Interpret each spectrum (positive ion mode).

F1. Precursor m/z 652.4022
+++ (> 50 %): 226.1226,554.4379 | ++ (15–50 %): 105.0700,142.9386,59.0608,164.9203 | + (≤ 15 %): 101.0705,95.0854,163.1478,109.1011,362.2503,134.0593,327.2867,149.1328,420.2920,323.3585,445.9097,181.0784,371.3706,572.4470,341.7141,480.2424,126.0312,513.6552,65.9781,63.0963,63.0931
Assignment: Fragments with one fitting formula: 163.1478 C12H19+, 149.1328 C11H17+, 109.1011 C8H13+, 105.0700 C8H9+, 101.0705 C4H9N2O+, 95.0854 C7H11+, 59.0608 C2H7N2+. RT 324 s.

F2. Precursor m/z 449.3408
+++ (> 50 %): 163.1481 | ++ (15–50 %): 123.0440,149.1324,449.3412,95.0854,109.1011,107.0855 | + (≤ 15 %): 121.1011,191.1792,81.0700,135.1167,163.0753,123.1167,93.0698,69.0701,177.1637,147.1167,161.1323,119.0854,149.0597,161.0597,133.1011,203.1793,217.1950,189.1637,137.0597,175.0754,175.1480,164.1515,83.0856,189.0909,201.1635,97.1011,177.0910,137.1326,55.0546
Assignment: Ion formula probably C31H45O2+. RT 325 s.
Assigned peaks: 69.0701 = C5H9+ | 81.0700 = C6H9+ | 83.0856 = C6H11+ | 93.0698 = C7H9+ | 95.0854 = C7H11+ | 97.1011 = C7H13+ | 107.0855 = C8H11+ | 109.1011 = C8H13+ | 119.0854 = C9H11+ | 121.1011 = C9H13+ | 123.0440 = C7H7O2+ | 123.1167 = C9H15+ | 133.1011 = C10H13+ | 135.1167 = C10H15+ | 137.0597 = C8H9O2+ | 147.1167 = C11H15+ | 149.0597 = C9H9O2+ | 149.1324 = C11H17+ | 161.0597 = C10H9O2+ | 161.1323 = C12H17+ | 163.0753 = C10H11O2+ | 163.1481 = C12H19+ | 175.0754 = C11H11O2+ | 175.1480 = C13H19+ | 177.0910 = C11H13O2+ | 177.1637 = C13H21+ | 189.0909 = C12H13O2+ | 189.1637 = C14H21+ | 191.1792 = C14H23+ | 201.1635 = C15H21+ | 203.1793 = C15H23+ | 217.1950 = C16H25+ | 449.3412 = precursor

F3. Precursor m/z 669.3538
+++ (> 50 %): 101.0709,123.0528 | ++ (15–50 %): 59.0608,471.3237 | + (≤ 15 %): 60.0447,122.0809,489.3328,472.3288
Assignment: Fragments with one fitting formula: 122.0809 C4H12NO3+, 101.0709 C4H9N2O+, 60.0447 C2H6NO+, 59.0608 C2H7N2+. RT 327 s.

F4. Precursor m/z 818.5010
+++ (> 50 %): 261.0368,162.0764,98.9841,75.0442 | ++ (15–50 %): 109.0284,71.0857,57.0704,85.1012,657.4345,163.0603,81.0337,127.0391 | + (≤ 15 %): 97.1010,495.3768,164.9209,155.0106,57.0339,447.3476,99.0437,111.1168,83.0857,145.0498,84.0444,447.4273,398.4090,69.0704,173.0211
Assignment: Fragments with one fitting formula: 127.0391 C6H7O3+, 111.1168 C8H15+, 109.0284 C6H5O2+, 97.1010 C7H13+, 85.1012 C6H13+, 81.0337 C5H5O+, 75.0442 C3H7O2+, 71.0857 C5H11+, 57.0704 C4H9+, 57.0339 C3H5O+. RT 328 s.

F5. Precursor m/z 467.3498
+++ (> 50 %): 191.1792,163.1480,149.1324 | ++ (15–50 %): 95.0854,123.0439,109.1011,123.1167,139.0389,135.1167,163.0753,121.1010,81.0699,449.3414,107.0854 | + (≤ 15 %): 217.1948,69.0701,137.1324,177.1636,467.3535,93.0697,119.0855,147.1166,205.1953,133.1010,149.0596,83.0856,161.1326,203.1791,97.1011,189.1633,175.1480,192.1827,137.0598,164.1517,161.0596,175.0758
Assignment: Ion formula probably C31H47O3+. RT 328 s.
Assigned peaks: 69.0701 = C5H9+ | 81.0699 = C6H9+ | 83.0856 = C6H11+ | 93.0697 = C7H9+ | 95.0854 = C7H11+ | 97.1011 = C7H13+ | 107.0854 = C8H11+ | 109.1011 = C8H13+ | 119.0855 = C9H11+ | 121.1010 = C9H13+ | 123.0439 = C7H7O2+ | 123.1167 = C9H15+ | 133.1010 = C10H13+ | 135.1167 = C10H15+ | 137.0598 = C8H9O2+ | 137.1324 = C10H17+ | 139.0389 = C7H7O3+ | 147.1166 = C11H15+ | 149.0596 = C9H9O2+ | 149.1324 = C11H17+ | 161.0596 = C10H9O2+ | 161.1326 = C12H17+ | 163.0753 = C10H11O2+ | 163.1480 = C12H19+ | 175.0758 = C11H11O2+ | 175.1480 = C13H19+ | 177.1636 = C13H21+ | 189.1633 = C14H21+ | 191.1792 = C14H23+ | 203.1791 = C15H23+ | 205.1953 = C15H25+ | 217.1948 = C16H25+ | 449.3414 = C31H45O2+ (H2O lost) | 467.3535 = precursor
Chance of each structure for C31H46O3 [M+H]+: CC(=CCC1=CC(=O)C=CC1=O)CCCC(C)C(O)CC1C(C)=CCC2C(C)(C)CCCC12C (0.13) | CC1=CCC2C(C)(C)CCCC2(C)C1CC(O)C(C)CCCC1(C)C=Cc2cc(O)ccc2O1 (0.05) | something else (0.82)

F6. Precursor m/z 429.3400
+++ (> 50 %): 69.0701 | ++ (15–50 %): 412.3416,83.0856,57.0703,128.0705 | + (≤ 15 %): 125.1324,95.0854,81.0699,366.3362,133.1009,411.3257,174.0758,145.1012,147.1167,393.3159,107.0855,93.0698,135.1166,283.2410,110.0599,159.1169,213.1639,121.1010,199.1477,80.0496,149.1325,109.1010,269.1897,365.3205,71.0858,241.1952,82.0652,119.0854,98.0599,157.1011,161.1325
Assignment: Fragments with one fitting formula: 161.1325 C12H17+, 159.1169 C12H15+, 157.1011 C12H13+, 149.1325 C11H17+, 147.1167 C11H15+, 145.1012 C11H13+, 135.1166 C10H15+, 133.1009 C10H13+, 125.1324 C9H17+, 121.1010 C9H13+, 119.0854 C9H11+, 109.1010 C8H13+, 107.0855 C8H11+, 95.0854 C7H11+, 93.0698 C7H9+, 83.0856 C6H11+, 82.0652 C5H8N+, 81.0699 C6H9+, 80.0496 C5H6N+, 71.0858 C5H11+, 69.0701 C5H9+, 57.0703 C4H9+. RT 328 s.

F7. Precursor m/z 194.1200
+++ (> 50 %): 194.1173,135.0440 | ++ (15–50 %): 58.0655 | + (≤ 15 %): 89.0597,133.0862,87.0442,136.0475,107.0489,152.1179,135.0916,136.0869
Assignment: Ion C11H16NO2+, likely [M+H]+ of C11H15NO2; structure open. RT 329 s.
Assigned peaks: 58.0655 = C3H8N+ | 87.0442 = C4H7O2+ | 135.0440 = C8H7O2+ (C3H9N lost) | 194.1173 = precursor

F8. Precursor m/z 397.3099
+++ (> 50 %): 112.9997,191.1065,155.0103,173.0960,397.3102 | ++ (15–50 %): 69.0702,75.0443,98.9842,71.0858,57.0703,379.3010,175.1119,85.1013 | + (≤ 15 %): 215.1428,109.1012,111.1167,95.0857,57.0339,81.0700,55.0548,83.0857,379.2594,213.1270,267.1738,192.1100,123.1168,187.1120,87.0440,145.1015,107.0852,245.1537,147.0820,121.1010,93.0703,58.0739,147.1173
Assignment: Composition C27H41O2+; not identified further. This scan alone may not settle the call. RT 329 s.
Assigned peaks: 55.0548 = C4H7+ | 57.0339 = C3H5O+ | 57.0703 = C4H9+ | 69.0702 = C5H9+ | 71.0858 = C5H11+ | 75.0443 = C3H7O2+ | 81.0700 = C6H9+ | 83.0857 = C6H11+ | 85.1013 = C6H13+ | 87.0440 = C4H7O2+ | 95.0857 = C7H11+ | 109.1012 = C8H13+ | 111.1167 = C8H15+ | 123.1168 = C9H15+ | 173.0960 = C12H13O+ | 175.1119 = C12H15O+ | 187.1120 = C13H15O+ | 191.1065 = C12H15O2+ | 213.1270 = C15H17O+ | 215.1428 = C15H19O+ | 267.1738 = C19H23O+ | 379.3010 = C27H39O+ (H2O lost) | 397.3102 = precursor

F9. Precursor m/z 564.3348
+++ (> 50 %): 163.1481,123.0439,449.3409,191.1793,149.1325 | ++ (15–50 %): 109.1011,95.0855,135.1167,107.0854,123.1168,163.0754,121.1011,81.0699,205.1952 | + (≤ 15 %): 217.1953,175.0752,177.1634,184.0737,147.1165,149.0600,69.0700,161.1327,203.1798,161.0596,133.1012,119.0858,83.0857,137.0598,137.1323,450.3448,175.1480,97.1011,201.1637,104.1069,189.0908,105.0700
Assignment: Ion C31H50NO6S+, likely [M+NH4]+ of C31H46O6S; structure open. Class: Prenol lipids. Another ion of the same compound would help confirm this. RT 329 s.
Assigned peaks: 69.0700 = C5H9+ | 81.0699 = C6H9+ | 83.0857 = C6H11+ | 95.0855 = C7H11+ | 97.1011 = C7H13+ | 105.0700 = C8H9+ | 107.0854 = C8H11+ | 109.1011 = C8H13+ | 119.0858 = C9H11+ | 121.1011 = C9H13+ | 123.0439 = C7H7O2+ | 123.1168 = C9H15+ | 133.1012 = C10H13+ | 135.1167 = C10H15+ | 137.0598 = C8H9O2+ | 137.1323 = C10H17+ | 147.1165 = C11H15+ | 149.0600 = C9H9O2+ | 149.1325 = C11H17+ | 161.0596 = C10H9O2+ | 161.1327 = C12H17+ | 163.0754 = C10H11O2+ | 163.1481 = C12H19+ | 175.0752 = C11H11O2+ | 175.1480 = C13H19+ | 177.1634 = C13H21+ | 184.0737 = C9H12O4+• | 189.0908 = C12H13O2+ | 191.1793 = C14H23+ | 201.1637 = C15H21+ | 203.1798 = C15H23+ | 205.1952 = C15H25+ | 217.1953 = C16H25+

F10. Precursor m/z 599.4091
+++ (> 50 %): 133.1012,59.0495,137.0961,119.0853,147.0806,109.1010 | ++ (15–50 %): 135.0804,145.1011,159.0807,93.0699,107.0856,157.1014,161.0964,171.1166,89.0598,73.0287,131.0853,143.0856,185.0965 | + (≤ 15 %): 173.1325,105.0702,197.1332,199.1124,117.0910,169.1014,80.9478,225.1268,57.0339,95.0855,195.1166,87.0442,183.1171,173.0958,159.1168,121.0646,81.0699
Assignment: Ion formula probably C40H55O4+. RT 331 s.
Assigned peaks: 57.0339 = C3H5O+ | 59.0495 = C3H7O+ | 73.0287 = C3H5O2+ | 81.0699 = C6H9+ | 87.0442 = C4H7O2+ | 93.0699 = C7H9+ | 95.0855 = C7H11+ | 105.0702 = C8H9+ | 107.0856 = C8H11+ | 109.1010 = C8H13+ | 117.0910 = C6H13O2+ | 119.0853 = C9H11+ | 121.0646 = C8H9O+ | 131.0853 = C10H11+ | 133.1012 = C10H13+ | 135.0804 = C9H11O+ | 137.0961 = C9H13O+ | 143.0856 = C11H11+ | 145.1011 = C11H13+ | 147.0806 = C10H11O+ | 157.1014 = C12H13+ | 159.0807 = C11H11O+ | 159.1168 = C12H15+ | 161.0964 = C11H13O+ | 169.1014 = C13H13+ | 171.1166 = C13H15+ | 173.0958 = C12H13O+ | 173.1325 = C13H17+ | 183.1171 = C14H15+ | 185.0965 = C13H13O+ | 195.1166 = C15H15+ | 197.1332 = C15H17+ | 199.1124 = C14H15O+ | 225.1268 = C16H17O+

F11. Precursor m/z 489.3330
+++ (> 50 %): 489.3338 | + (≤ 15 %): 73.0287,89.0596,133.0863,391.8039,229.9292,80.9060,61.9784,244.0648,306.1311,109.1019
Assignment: Fragments with one fitting formula: 133.0863 C6H13O3+, 109.1019 C8H13+, 89.0596 C4H9O2+, 73.0287 C3H5O2+. Possible markers: 133.0863 (polyethylene glycol unit), 89.0596 (polyethylene glycol unit). RT 333 s.

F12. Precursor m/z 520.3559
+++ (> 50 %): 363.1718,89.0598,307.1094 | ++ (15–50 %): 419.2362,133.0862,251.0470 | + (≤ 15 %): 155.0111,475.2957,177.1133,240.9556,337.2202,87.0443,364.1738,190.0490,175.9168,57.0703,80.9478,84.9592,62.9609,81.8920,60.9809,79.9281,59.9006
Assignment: [M+NH4]+ of C30H47O4P; best candidate, uncertain: bis(2,4-ditert-butylphenyl) ethyl phosphate, CCOP(=O)(Oc1ccc(C(C)(C)C)cc1C(C)(C)C)Oc1ccc(C(C)(C)C)cc1C(C)(C)C. RT 334 s.
Assigned peaks: 57.0703 = C4H9+ | 251.0470 = C12H12O4P+ | 307.1094 = C16H20O4P+ | 363.1718 = C20H28O4P+ | 419.2362 = C24H36O4P+ | 475.2957 = C28H44O4P+ (C2H7N lost)
Chance of each structure for C30H47O4P [M+NH4]+: bis(2,4-ditert-butylphenyl) ethyl phosphate, CCOP(=O)(Oc1ccc(C(C)(C)C)cc1C(C)(C)C)Oc1ccc(C(C)(C)C)cc1C(C)(C)C (0.64) | something else (0.36)

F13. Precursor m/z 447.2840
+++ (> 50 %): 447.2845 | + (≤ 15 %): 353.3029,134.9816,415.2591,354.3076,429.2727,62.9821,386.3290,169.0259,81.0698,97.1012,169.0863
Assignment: Tentatively the lipid LPA O-18:0 (C21H45O6P, [M+Na]+). This scan alone may not settle the call. RT 337 s.
Assigned peaks: 134.9816 = CH5NaO4P+ | 353.3029 = C20H42NaO3+ (CH3O3P lost) | 415.2591 = C20H41NaO5P+ (CH4O lost) | 429.2727 = C21H43NaO5P+ (H2O lost) | 447.2845 = precursor

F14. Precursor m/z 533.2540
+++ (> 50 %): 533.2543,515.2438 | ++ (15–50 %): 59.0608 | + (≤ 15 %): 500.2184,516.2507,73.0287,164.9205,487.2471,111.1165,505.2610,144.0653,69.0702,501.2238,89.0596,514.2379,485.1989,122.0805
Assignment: Ion formula probably C33H33N4O3+. RT 337 s.
Assigned peaks: 59.0608 = C2H7N2+ | 73.0287 = C3H5O2+ | 500.2184 = C32H28N4O2+• | 515.2438 = C33H31N4O2+ (H2O lost) | 516.2507 = C33H32N4O2+• | 533.2543 = precursor

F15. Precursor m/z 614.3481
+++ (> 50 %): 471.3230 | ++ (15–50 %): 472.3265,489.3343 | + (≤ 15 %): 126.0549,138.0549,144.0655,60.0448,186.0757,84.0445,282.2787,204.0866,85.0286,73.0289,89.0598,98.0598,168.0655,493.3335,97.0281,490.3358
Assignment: Fragments with one fitting formula: 144.0655 C6H10NO3+, 126.0549 C6H8NO2+, 85.0286 C4H5O2+, 84.0445 C4H6NO+, 60.0448 C2H6NO+. RT 338 s.

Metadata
Source given for the study: environmental samples
MS platform: Q Exactive
Preparation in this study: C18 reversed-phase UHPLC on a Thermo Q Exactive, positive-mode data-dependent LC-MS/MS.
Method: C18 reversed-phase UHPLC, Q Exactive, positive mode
Dataset: EMP 500 Metabolomics
